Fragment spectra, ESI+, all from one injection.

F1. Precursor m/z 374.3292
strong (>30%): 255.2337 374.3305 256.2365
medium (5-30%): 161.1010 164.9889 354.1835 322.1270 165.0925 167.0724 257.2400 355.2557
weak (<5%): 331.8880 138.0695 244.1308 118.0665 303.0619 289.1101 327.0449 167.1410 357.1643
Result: Ranked ion formulas (unconfirmed): C21H44NO4+ (36% of fragment height). Eluted at 258 s.

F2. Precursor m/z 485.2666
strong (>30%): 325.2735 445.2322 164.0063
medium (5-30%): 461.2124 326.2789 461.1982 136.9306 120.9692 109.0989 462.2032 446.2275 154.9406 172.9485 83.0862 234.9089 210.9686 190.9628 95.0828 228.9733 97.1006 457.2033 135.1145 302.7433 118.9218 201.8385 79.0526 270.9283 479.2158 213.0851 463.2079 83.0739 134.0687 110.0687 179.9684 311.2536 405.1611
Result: Low-mass fragments fit 97.1006 C7H13+, 83.0862 C6H11+. Eluted at 272 s.

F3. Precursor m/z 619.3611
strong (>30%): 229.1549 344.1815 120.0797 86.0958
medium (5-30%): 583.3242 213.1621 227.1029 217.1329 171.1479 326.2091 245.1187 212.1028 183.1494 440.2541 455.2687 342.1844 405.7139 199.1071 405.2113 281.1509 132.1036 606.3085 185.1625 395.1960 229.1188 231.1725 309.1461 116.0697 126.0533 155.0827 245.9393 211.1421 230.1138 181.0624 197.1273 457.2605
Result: Low-mass fragments fit 116.0697 C5H10NO2+, 86.0958 C5H12N+. Commonly read as 86.0958 (leucine or isoleucine immonium), though other structures fit. Eluted at 174 s.

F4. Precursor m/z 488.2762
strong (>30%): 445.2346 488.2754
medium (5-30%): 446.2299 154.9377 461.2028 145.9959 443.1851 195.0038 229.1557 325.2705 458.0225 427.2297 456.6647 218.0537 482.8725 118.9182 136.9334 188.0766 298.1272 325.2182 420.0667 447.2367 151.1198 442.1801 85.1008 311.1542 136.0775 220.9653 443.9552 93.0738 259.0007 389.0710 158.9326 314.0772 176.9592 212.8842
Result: Probably LPE 17:1, C22H44NO7P, as [M+Na]+. Eluted at 280 s.
Peak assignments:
m/z 488.2754 precursor
m/z 446.2299 C19H38NNaO7P+ loss of C3H6
m/z 445.2346 C20H39NaO7P+ loss of C2H5N
m/z 218.0537 C6H14NNaO4P+
m/z 176.9592 C4H2O6P+
m/z 154.9377 CO7P+
m/z 145.9959 C2H6NNaO3P+
m/z 85.1008 C6H13+

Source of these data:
Organism or sample type: Escherichia coli
Acquired on: maXis 4G
Material: culture supernatant
Medium: tryptic soy broth
Extract: solid-phase extraction, methanol eluate
Data set: AMG Bloom Attack
